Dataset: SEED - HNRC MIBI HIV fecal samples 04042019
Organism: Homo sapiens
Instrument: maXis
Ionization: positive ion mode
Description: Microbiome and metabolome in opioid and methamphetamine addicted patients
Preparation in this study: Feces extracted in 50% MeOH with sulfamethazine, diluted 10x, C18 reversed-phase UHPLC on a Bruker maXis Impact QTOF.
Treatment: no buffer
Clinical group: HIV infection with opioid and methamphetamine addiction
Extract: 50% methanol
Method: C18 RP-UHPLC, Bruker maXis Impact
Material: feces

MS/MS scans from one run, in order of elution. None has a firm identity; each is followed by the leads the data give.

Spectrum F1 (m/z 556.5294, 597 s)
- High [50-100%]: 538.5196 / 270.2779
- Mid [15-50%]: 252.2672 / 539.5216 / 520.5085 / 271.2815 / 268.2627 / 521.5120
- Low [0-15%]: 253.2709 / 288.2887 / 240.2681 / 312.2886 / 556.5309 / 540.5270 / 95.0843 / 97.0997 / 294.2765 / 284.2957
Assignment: The ion is C34H70NO4+.
Annotated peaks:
  m/z 556.5309 C34H70NO4+ precursor
  m/z 312.2886 C19H38NO2+
  m/z 294.2765 C19H36NO+
  m/z 288.2887 C17H38NO2+
  m/z 270.2779 C17H36NO+
  m/z 268.2627 C17H34NO+
  m/z 252.2672 C17H34N+
  m/z 240.2681 C16H34N+
  m/z 97.0997 C7H13+
  m/z 95.0843 C7H11+

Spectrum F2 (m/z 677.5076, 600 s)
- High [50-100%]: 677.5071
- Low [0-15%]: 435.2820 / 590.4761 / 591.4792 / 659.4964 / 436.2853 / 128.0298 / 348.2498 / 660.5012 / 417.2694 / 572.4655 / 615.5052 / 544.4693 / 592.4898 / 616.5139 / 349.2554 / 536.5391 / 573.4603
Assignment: Losses from the precursor: H2O to 659.4964. Candidate ion formulas, none certain: C37H70N2NaO7+ 0.49. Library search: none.

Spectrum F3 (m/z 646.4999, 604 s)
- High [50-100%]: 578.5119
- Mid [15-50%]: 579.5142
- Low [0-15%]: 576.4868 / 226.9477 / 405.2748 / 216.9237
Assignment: Reads as inorganic or metal-containing ion.

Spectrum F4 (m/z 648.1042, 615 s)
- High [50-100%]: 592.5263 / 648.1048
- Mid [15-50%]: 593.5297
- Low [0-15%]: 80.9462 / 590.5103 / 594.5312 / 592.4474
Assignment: Reads as inorganic or metal-containing ion. A better scan would help confirm this.

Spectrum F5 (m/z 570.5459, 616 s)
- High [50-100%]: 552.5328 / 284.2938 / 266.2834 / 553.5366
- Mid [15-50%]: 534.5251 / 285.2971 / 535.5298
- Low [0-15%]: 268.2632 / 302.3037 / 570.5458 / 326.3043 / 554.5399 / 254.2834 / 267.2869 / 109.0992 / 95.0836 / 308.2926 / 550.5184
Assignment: Tentatively the lipid Cer 35:0;O3 (C35H71NO4, [M+H]+).
Annotated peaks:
  m/z 570.5458 C35H72NO4+ precursor
  m/z 552.5328 C35H70NO3+ (loss of H2O)
  m/z 326.3043 C20H40NO2+
  m/z 308.2926 C20H38NO+
  m/z 302.3037 C18H40NO2+
  m/z 284.2938 C18H38NO+
  m/z 266.2834 C18H36N+
  m/z 254.2834 C17H36N+
  m/z 109.0992 C8H13+
  m/z 95.0836 C7H11+

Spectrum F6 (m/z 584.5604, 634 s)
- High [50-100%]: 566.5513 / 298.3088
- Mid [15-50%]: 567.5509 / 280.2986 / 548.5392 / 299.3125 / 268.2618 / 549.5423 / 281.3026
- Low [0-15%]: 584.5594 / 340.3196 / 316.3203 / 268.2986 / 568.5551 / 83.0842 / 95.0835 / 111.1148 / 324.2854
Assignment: The ion is C36H74NO4+.
Annotated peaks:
  m/z 584.5594 C36H74NO4+ precursor
  m/z 340.3196 C21H42NO2+
  m/z 316.3203 C19H42NO2+
  m/z 298.3088 C19H40NO+
  m/z 280.2986 C19H38N+
  m/z 268.2986 C18H38N+
  m/z 268.2618 C17H34NO+
  m/z 111.1148 C8H15+
  m/z 95.0835 C7H11+
  m/z 83.0842 C6H11+

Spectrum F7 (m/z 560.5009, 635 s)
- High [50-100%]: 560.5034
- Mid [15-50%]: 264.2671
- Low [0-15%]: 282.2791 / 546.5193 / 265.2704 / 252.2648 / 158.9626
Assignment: Candidate ion formulas, none certain: C36H66NO3+ 0.34. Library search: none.

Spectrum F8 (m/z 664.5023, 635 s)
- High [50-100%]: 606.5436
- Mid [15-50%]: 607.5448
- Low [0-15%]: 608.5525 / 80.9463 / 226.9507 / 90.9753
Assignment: Reads as inorganic or metal-containing ion.

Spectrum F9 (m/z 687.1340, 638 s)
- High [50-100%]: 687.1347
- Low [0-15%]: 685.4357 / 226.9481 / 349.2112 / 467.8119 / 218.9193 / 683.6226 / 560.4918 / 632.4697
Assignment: Reads as inorganic or metal-containing ion. A better scan would help confirm this.

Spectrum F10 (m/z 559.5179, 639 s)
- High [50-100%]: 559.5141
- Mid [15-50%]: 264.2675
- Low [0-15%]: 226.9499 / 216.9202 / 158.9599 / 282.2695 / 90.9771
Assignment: Reads as inorganic or metal-containing ion.

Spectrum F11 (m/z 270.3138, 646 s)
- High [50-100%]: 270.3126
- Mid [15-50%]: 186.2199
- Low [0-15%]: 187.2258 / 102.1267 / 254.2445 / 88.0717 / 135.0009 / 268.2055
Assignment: The ion is C18H40N+. Class: Organonitrogen compounds. A better scan would help confirm this.
Annotated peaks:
  m/z 270.3126 C18H40N+ precursor
  m/z 186.2199 C12H28N+ (loss of C6H12)
  m/z 102.1267 C6H16N+

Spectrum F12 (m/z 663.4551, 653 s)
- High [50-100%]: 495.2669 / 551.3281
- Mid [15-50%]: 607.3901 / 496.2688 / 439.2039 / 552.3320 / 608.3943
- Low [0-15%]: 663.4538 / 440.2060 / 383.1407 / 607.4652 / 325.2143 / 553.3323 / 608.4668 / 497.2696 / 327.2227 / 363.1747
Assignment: The ion is C42H64O4P+.

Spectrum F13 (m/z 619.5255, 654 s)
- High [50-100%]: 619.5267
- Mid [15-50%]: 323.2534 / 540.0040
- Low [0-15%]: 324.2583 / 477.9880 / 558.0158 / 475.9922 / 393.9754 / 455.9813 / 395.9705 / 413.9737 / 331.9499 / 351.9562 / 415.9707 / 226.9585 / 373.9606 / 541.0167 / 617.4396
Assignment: Tentative composition C37H72NaO5+. This ion alone may not settle the call.

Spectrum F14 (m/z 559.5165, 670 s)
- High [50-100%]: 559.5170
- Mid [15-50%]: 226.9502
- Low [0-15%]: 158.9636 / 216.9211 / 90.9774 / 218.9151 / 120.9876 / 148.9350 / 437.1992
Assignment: Reads as inorganic or metal-containing ion.

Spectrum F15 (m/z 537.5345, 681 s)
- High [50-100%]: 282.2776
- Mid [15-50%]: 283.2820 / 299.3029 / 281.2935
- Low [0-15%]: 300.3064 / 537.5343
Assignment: Tentatively N-[2-(hexadecanoylamino)ethyl]hexadecanamide, CCCCCCCCCCCCCCCC(=O)NCCNC(=O)CCCCCCCCCCCCCCC or a related isomer (C34H68N2O2, [M+H]+).
Annotated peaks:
  m/z 537.5343 C34H69N2O2+ precursor
  m/z 299.3029 C18H39N2O+
  m/z 282.2776 C18H36NO+
  m/z 281.2935 C18H37N2+
Structure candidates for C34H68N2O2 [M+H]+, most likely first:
  N-[2-(hexadecanoylamino)ethyl]hexadecanamide, CCCCCCCCCCCCCCCC(=O)NCCNC(=O)CCCCCCCCCCCCCCC 68%
  not listed 32%

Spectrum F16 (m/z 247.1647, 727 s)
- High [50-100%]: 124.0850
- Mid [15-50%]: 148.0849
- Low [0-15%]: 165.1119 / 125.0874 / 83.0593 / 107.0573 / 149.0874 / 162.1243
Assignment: Tentative composition C12H19N6+.
Annotated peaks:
  m/z 165.1119 C8H13N4+ (loss of C4H6N2)
  m/z 148.0849 C8H10N3+ (loss of C4H9N3)
  m/z 124.0850 C6H10N3+
  m/z 83.0593 C4H7N2+

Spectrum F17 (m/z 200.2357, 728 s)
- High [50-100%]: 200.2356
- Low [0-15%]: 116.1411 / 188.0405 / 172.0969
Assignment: Tentative composition C13H30N+.

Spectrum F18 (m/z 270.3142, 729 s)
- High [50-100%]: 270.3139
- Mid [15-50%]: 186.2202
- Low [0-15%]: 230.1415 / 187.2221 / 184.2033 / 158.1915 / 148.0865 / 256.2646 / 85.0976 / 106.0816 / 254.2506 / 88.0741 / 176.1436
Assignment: The ion is C18H40N+. A better scan would help confirm this.
Annotated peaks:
  m/z 270.3139 C18H40N+ precursor
  m/z 186.2202 C12H28N+ (loss of C6H12)
  m/z 184.2033 C12H26N+ (loss of C6H14)

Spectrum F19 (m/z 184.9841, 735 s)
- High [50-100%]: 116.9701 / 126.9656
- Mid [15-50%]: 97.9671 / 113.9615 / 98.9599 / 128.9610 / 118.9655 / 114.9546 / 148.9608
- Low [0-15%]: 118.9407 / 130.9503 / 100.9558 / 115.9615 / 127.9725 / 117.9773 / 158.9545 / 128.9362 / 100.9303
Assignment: Reads as inorganic or metal-containing ion.

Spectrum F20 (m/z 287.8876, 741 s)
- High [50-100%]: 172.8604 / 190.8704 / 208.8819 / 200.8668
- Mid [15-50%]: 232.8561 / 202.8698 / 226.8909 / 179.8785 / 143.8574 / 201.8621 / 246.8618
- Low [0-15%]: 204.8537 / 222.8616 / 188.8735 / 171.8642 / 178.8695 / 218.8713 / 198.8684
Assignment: Reads as inorganic or metal-containing ion.

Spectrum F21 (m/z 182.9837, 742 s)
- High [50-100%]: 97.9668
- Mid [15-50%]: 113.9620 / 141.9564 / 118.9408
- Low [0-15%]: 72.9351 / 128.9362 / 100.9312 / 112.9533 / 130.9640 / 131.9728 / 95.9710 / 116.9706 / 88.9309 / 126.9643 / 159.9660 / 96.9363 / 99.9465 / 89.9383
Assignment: Reads as inorganic or metal-containing ion.

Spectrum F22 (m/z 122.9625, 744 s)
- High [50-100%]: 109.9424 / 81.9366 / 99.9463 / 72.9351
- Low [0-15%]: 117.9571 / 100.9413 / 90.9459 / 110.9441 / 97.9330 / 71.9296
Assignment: Reads as inorganic or metal-containing ion.
